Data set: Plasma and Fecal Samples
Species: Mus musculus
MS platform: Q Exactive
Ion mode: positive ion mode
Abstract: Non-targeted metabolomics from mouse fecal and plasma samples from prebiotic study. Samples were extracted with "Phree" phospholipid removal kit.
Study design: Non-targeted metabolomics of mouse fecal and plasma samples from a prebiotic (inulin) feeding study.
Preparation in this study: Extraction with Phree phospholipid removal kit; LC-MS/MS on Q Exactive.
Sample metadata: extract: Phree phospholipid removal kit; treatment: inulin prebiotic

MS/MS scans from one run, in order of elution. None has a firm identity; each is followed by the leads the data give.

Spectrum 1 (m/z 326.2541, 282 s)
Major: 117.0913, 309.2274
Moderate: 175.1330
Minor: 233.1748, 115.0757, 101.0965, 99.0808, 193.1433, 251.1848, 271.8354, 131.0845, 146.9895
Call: Precursor loses NH3 to 309.2274. Fragments: 309.2274 C15H33O6+, 233.1748 C12H25O4+, 175.1330 C9H19O3+, 117.0913 C6H13O2+. Tentatively PPG (5), CC(O)COC(C)COC(C)COC(C)COC(C)CO or a related isomer (C15H32O6, [M+NH4]+). Class: Organooxygen compounds. Estimated probability 0.57.
Ranked candidates for C15H32O6 [M+NH4]+: PPG (5), CC(O)COC(C)COC(C)COC(C)COC(C)CO (33%); OCCCOCCCOCCCOCCCOCCCO (22%); CC(O)COCC(C)OCC(C)OCC(C)OCC(C)O (in silico) (6%); CC(O)COC(C)COCC(C)OCC(C)OCC(C)O (4%); CC(O)COCC(C)OC(C)COCC(C)OC(C)CO (3%); something else (32%)

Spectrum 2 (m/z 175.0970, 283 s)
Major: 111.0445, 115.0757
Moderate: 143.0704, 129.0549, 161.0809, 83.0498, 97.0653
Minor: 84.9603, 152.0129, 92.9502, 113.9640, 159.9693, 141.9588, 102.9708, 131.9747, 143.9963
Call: Precursor loses CH4O to 143.0704, C2H6O to 129.0549, C2H4O2 to 115.0757. [M+H]+ of C8H14O4, probably Dimethyl adipate, COC(=O)CCCCC(=O)OC. Class: Fatty Acyls. Estimated probability 0.75.
Ranked candidates for C8H14O4 [M+H]+: Dimethyl adipate, COC(=O)CCCCC(=O)OC (75%); something else (25%)

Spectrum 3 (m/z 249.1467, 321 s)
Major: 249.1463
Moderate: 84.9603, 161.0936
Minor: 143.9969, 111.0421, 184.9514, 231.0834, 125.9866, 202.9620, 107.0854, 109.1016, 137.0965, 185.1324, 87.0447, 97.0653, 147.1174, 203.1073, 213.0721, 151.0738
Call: Best ion formula, uncertain: C13H22NaO3+.

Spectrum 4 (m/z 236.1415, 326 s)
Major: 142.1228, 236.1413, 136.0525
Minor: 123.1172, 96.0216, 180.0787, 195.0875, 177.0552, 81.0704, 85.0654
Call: Small ions: 142.1228 C8H16NO+, 123.1172 C9H15+.

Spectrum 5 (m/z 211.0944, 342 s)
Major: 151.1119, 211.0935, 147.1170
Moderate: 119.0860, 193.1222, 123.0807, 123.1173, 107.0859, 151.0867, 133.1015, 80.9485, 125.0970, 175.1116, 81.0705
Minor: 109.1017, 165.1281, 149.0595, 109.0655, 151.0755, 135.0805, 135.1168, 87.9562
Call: Best ion formula, uncertain: C9H16NaO4+. The call may need more than this one scan. Much of the strong signal is not assigned to this ion.

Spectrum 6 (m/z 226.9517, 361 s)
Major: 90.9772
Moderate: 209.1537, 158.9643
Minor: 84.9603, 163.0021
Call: Reads as inorganic or metal-containing ion. Estimated probability 0.65.

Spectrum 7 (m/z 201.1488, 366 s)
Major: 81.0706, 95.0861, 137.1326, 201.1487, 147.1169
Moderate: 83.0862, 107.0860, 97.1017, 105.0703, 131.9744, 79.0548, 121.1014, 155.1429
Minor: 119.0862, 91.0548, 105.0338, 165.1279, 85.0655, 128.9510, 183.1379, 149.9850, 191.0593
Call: Precursor loses CH2O2 to 155.1429, 3 H2O to 147.1169, CH2O2 + H2O to 137.1326. Peaks explained: 147.1169 C11H15+, 137.1326 C10H17+, 95.0861 C7H11+, 81.0706 C6H9+. C11H21O3+; most likely C11H20O3 as [M+H]+. No structure assigned. Estimated probability 0.88.
Ranked candidates for C11H20O3 [M+H]+: 9-acetyl pelargonic acid, CC(=O)CCCCCCCCC(=O)O (27%); something else (73%)

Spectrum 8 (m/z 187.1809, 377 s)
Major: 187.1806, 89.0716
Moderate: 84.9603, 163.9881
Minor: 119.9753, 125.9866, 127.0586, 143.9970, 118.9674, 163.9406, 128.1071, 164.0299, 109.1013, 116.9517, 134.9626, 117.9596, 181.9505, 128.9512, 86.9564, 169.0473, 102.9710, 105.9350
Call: Best ion formula, uncertain: C10H23N2O+. The call may need more than this one scan. Estimated probability 0.79.

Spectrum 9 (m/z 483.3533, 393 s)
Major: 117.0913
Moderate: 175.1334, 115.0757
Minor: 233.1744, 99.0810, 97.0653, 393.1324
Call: Main product ions: 233.1744 C12H25O4+, 175.1334 C9H19O3+, 117.0913 C6H13O2+, 115.0757 C6H11O2+. [M+H]+ of C24H50O9; best candidate, uncertain: PPG (8), CC(O)COC(C)COC(C)COC(C)COC(C)COC(C)COC(C)COC(C)CO. Class: Organooxygen compounds. Estimated probability 0.63.
Ranked candidates for C24H50O9 [M+H]+: PPG (8), CC(O)COC(C)COC(C)COC(C)COC(C)COC(C)COC(C)COC(C)CO (63%); CC(O)COC(C)COC(C)COC(C)COCC(C)OCC(C)OCC(C)OCC(C)O (6%); OCCCOCCCOCCCOCCCOCCCOCCCOCCCOCCCO (6%); something else (25%)

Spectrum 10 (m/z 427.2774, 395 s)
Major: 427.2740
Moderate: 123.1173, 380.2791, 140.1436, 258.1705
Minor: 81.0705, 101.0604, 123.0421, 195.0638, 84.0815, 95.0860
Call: Small ions: 140.1436 C9H18N+, 123.1173 C9H15+, 81.0705 C6H9+.

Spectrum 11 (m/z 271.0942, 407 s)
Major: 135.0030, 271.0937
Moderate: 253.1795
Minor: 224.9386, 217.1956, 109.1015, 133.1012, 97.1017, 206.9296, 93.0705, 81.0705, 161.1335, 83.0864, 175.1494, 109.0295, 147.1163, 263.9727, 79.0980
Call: The ion is C14H16NaO4+. Another ion of the same compound would help confirm this. Much of the strong signal is not assigned to this ion.

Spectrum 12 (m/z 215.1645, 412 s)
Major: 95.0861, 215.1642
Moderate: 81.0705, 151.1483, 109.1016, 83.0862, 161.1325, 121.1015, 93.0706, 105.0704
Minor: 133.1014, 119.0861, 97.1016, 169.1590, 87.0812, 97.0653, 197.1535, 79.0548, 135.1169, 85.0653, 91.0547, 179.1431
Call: Precursor loses 3 H2O to 161.1325, CH2O2 + H2O to 151.1483. Peaks explained: 161.1325 C12H17+, 151.1483 C11H19+, 109.1016 C8H13+, 95.0861 C7H11+, 83.0862 C6H11+, 81.0705 C6H9+. C12H23O3+; most likely C12H22O3 as [M+H]+. No structure assigned. Estimated probability 0.89.

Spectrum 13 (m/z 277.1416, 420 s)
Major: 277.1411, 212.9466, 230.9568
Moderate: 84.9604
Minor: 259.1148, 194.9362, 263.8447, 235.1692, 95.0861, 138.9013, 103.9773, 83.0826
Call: The ion is C14H22NaO4+. Another ion of the same compound would help confirm this.

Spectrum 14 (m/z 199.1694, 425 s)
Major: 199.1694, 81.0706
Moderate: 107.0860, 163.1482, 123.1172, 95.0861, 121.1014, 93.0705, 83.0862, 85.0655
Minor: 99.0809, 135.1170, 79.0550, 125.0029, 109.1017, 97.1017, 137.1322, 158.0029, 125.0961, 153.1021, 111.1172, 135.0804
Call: Precursor loses 2 H2O to 163.1482. C12H23O2+; most likely C12H22O2 as [M+H]+. No structure assigned. Estimated probability 0.83.

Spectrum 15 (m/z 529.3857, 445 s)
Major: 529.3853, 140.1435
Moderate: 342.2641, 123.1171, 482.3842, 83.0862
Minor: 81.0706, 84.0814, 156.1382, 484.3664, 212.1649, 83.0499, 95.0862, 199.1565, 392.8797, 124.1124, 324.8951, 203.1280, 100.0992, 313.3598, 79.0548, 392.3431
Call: Best ion formula, uncertain: C28H53N2O7+. Estimated probability 0.58.

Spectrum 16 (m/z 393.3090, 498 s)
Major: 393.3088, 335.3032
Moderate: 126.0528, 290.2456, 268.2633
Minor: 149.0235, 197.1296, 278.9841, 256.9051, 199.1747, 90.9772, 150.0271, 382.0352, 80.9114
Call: [M+Na]+ of C21H42N2O3; probably Myristamidopropyl betaine, CCCCCCCCCCCCCC(=O)NCCC[N+](C)(C)CC(=O)[O-] or a near isomer. Class: Carboxylic acids and derivatives. Estimated probability 0.74.
Ranked candidates for C21H42N2O3 [M+Na]+: Myristamidopropyl betaine, CCCCCCCCCCCCCC(=O)NCCC[N+](C)(C)CC(=O)[O-] (74%); something else (26%)

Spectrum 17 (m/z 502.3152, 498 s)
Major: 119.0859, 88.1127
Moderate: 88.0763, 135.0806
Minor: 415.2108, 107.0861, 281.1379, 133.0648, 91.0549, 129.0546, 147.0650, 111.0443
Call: Small ions: 119.0859 C9H11+, 88.1127 C5H14N+, 88.0763 C4H10NO+. Tentative formulas, best first: C22H49NO9P+ (96% of fragment height).

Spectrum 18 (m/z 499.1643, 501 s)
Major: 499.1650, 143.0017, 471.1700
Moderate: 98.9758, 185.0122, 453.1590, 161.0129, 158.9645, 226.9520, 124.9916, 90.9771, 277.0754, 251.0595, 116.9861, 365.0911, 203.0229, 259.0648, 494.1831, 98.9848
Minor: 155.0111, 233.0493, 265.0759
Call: Precursor loses CO to 471.1700, CH2O2 to 453.1590.

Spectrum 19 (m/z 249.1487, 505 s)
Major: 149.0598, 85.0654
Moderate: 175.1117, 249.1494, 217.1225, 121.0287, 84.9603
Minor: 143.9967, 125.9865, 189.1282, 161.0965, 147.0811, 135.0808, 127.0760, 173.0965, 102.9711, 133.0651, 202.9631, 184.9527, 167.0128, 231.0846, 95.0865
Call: Precursor loses CH4O to 217.1225. [M+H]+ of C15H20O3, probably 1-(4-ethoxyphenyl)-2-(1-methoxycyclobutyl)ethanone, CCOc1ccc(C(=O)CC2(OC)CCC2)cc1. Estimated probability 0.73.
Ranked candidates for C15H20O3 [M+H]+: 1-(4-ethoxyphenyl)-2-(1-methoxycyclobutyl)ethanone, CCOc1ccc(C(=O)CC2(OC)CCC2)cc1 (73%); something else (27%)

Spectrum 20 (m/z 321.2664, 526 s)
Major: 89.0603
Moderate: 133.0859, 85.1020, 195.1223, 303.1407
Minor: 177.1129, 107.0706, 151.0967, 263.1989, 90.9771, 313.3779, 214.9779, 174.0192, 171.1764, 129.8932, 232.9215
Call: Small ions: 107.0706 C4H11O3+, 89.0603 C4H9O2+. Commonly read as 89.0603 (polyethylene glycol unit), though other structures fit.

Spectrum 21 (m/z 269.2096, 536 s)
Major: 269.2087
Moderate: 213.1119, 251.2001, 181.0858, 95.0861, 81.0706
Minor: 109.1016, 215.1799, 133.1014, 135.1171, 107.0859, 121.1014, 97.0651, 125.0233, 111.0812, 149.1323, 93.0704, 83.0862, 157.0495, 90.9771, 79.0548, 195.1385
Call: Precursor loses H2O to 251.2001. Small ions: 135.1171 C10H15+, 109.1016 C8H13+, 107.0859 C8H11+.

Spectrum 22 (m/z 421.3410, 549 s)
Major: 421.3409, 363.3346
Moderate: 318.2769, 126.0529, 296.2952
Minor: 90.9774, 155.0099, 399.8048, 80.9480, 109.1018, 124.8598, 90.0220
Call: Fragment formulas: 363.3346 C21H44N2NaO+, 318.2769 C19H37NNaO+, 296.2952 C19H38NO+, 126.0529 C4H9NNaO2+, 109.1018 C8H13+. [M+Na]+ of C23H46N2O3; probably pendecamaine, CCCCCCCCCCCCCCCC(=O)NCCC[N+](C)(C)CC(=O)[O-] or a near isomer. Estimated probability 0.77.
Ranked candidates for C23H46N2O3 [M+Na]+: pendecamaine, CCCCCCCCCCCCCCCC(=O)NCCC[N+](C)(C)CC(=O)[O-] (77%); something else (23%)
